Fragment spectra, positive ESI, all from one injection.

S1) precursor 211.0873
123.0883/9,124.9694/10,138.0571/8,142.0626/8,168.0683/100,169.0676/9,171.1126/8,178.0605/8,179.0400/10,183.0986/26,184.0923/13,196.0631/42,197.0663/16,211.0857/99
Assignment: [M+H]+ of C13H10N2O, probably Pyocyanin, C[n+]1c2ccccc2nc2c([O-])cccc21. Class: Diazanaphthalenes. A better scan would help confirm this. Estimated probability 0.81. RT 0.7 min.
Chance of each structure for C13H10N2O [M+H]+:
- 81% Pyocyanin, C[n+]1c2ccccc2nc2c([O-])cccc21
- 19% something else

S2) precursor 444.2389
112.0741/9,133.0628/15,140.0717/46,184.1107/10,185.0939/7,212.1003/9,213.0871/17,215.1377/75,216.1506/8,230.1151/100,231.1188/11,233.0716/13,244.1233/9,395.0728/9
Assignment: Ion formula probably C25H34NO6+. This spectrum alone may not be enough to confirm it. Estimated probability 0.62. RT 1.0 min.
Peak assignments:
- 184.1107 C13H14N+
- 185.0939 C13H13O+

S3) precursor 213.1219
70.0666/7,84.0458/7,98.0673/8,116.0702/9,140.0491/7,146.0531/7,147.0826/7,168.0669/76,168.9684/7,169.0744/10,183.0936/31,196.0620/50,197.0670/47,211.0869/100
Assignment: Ion formula probably C10H17N2O3+. Much of the strong signal is not assigned to this ion. RT 1.9 min.

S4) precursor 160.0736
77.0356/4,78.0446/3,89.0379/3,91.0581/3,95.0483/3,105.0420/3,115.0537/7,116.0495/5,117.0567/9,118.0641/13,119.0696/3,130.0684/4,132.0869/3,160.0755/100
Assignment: [M+H]+ of C10H9NO; a weak lead is Hydroxymethylquinoline, Cc1cc(O)c2ccccc2n1 or something close to it. Estimated probability 0.52. RT 2.0 min.
Peak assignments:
- 89.0379 C7H5+ loss of C3H5NO
- 95.0483 C6H7O+ loss of C4H3N
- 115.0537 C9H7+ loss of CH3NO
- 116.0495 C8H6N+ loss of C2H4O
- 118.0641 C8H8N+ loss of C2H2O
- 160.0755 C10H10NO+ (precursor)
Chance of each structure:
- 46% Hydroxymethylquinoline, Cc1cc(O)c2ccccc2n1 as [M+H]+
- 10% Echinopsine, C[n+]1ccc(O)c2ccccc21 as [M+H]+
- 5% 1-methyl-2-quinolinone, C[n+]1c(O)ccc2ccccc21 as [M+H]+
- 39% something else

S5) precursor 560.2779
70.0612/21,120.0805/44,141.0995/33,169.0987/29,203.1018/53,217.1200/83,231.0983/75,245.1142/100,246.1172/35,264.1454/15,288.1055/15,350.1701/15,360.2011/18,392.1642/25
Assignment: [M+H]+ of C27H37N5O8; a weak lead is CC(N)C(=O)N1CCCC1C(=O)NC(Cc1ccccc1)C(=O)N1CCCC1C(=O)NC(CCC(=O)O)C(=O)O or something close to it. A better scan would help confirm this. Estimated probability 0.62. RT 2.1 min.
Peak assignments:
- 120.0805 C8H10N+
- 169.0987 C8H13N2O2+
- 203.1018 C8H15N2O4+
- 231.0983 C9H15N2O5+
- 245.1142 C10H17N2O5+
- 288.1055 C12H18NO7+
Chance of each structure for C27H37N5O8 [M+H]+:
- 62% CC(N)C(=O)N1CCCC1C(=O)NC(Cc1ccccc1)C(=O)N1CCCC1C(=O)NC(CCC(=O)O)C(=O)O
- 38% something else

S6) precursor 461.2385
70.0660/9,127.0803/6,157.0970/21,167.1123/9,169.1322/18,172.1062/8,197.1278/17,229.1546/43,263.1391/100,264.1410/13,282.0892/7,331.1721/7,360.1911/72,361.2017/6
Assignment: Ion formula probably C21H34N4NaO6+. Another ion of the same compound would help confirm this. Estimated probability 0.81. RT 2.4 min.
Peak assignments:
- 70.0660 C4H8N+
- 167.1123 C4H15N4O3+
- 331.1721 C15H24N4NaO3+ loss of C6H10O3

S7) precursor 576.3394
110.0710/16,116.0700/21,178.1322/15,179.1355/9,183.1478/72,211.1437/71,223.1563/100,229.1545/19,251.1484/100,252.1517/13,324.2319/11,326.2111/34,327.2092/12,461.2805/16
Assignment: Ion formula probably C29H46N5O7+. Another ion of the same compound would help confirm this. Estimated probability 0.71. RT 2.5 min.
Peak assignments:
- 110.0710 C5H8N3+
- 116.0700 C5H10NO2+
- 178.1322 C10H16N3+
- 211.1437 C11H19N2O2+
- 229.1545 C11H21N2O3+
- 461.2805 C24H37N4O5+ loss of C5H9NO2

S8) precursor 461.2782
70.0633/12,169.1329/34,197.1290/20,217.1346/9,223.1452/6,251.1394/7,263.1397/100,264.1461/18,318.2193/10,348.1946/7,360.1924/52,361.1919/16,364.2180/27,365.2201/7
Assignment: Ion C22H38N4NaO5+, likely [M+Na]+ of C22H38N4O5; structure open. Another ion of the same compound would help confirm this. Estimated probability 0.73. RT 2.6 min.
Peak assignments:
- 70.0633 C4H8N+
- 217.1346 C13H17N2O+
- 364.2180 C17H31N3NaO4+ loss of C5H7NO

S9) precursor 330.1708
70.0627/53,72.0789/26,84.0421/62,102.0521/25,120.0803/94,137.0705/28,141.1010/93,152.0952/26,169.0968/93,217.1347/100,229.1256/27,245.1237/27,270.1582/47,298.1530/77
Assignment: Ion formula probably C19H24NO4+. This spectrum alone may not be enough to confirm it. Much of the strong signal is not assigned to this ion. RT 2.7 min.

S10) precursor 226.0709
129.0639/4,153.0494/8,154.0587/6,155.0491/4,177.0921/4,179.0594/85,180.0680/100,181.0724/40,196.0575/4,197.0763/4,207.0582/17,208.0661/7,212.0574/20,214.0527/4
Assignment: [M+H]+ of C13H8N2O2, probably phenazine-1-carboxylic acid, O=C(O)c1cccc2nc3ccccc3nc12. The selected precursor is its M+1 isotope peak. Estimated probability 0.72. RT 3.7 min.

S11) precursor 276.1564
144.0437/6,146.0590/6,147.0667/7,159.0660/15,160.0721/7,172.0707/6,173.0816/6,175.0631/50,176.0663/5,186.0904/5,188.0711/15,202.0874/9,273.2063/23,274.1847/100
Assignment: Ion C16H22NO3+, likely [M+H]+ of C16H21NO3; structure open. Much of the strong signal is not assigned to this ion. RT 4.2 min.

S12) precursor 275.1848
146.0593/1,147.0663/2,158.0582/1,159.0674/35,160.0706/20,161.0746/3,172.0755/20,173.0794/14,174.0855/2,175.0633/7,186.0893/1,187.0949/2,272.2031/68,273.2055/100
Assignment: Ion formula probably C17H24NO2+. The selected precursor is its M+1 isotope peak. RT 4.5 min.

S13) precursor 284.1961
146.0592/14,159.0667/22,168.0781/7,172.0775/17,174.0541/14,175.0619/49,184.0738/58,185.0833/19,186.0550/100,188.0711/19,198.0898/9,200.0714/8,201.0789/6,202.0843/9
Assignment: Likely calcium adduct ion: CaC13H30N3O+. Estimated probability 0.91. RT 4.7 min.

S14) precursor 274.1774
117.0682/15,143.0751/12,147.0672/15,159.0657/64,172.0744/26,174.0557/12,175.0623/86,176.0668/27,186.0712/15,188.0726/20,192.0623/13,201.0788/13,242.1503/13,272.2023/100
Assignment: Ion C17H24NO2+, likely [M+H]+ of C17H23NO2; structure open. RT 4.7 min.

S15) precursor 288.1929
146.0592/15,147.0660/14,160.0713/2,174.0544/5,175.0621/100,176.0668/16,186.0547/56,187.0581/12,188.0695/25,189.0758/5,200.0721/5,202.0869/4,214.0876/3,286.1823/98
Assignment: Ion formula probably C18H26NO2+. RT 4.8 min.

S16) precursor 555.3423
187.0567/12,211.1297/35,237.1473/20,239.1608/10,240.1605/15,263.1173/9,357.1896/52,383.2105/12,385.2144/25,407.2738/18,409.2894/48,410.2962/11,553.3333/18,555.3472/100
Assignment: Ion formula probably C28H50NaO9+. The selected precursor is its M+2 isotope peak. Estimated probability 0.63. RT 5.6 min.

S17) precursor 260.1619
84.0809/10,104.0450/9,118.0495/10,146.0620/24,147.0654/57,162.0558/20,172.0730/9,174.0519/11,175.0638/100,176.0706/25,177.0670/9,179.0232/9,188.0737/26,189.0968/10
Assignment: [M+H]+ of C16H21NO2; probably 2-heptyl-3-hydroxy-4(1H)-Quinolone, CCCCCCCc1nc2ccccc2c(O)c1O or a near isomer. Class: Quinolines and derivatives. Estimated probability 0.74. RT 5.7 min.
Peak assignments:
- 84.0809 C5H10N+ loss of C11H12O2
- 162.0558 C9H8NO2+ loss of C7H14
- 176.0706 C10H10NO2+ loss of C6H12
Chance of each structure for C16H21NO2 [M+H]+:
- 45% 2-heptyl-3-hydroxy-4(1H)-Quinolone, CCCCCCCc1nc2ccccc2c(O)c1O
- 55% something else

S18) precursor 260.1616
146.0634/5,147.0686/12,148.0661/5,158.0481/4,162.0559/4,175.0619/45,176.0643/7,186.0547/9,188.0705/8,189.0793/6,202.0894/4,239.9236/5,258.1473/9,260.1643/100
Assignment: Ion C16H22NO2+, likely [M+H]+ of C16H21NO2; structure open. Estimated probability 0.77. RT 6.9 min.
Peak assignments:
- 162.0559 C9H8NO2+ loss of C7H14
- 188.0705 C11H10NO2+ loss of C5H12
- 260.1643 C16H22NO2+ (precursor)
Chance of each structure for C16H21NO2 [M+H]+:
- 18% 2-heptyl-3-hydroxy-4(1H)-Quinolone, CCCCCCCc1nc2ccccc2c(O)c1O
- 82% something else

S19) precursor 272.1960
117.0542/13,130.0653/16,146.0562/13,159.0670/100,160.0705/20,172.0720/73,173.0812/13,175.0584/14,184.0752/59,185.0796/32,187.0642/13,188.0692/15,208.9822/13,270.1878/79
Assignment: Likely magnesium adduct ion: MgC13H27N3Na+. A better scan would help confirm this. Estimated probability 0.71. RT 8.4 min.

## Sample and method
Organism or sample type: Pseudomonas aeruginosa
Mass spectrometer: microTOF LC
Study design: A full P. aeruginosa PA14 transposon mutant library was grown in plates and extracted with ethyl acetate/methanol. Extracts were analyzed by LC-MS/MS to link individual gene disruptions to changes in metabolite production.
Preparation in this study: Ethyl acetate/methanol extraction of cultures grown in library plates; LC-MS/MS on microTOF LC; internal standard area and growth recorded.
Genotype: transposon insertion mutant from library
Extract: ethyl acetate/methanol
Strain: PA14
Dataset: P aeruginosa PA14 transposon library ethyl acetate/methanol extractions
Tags: proteomics
MassIVE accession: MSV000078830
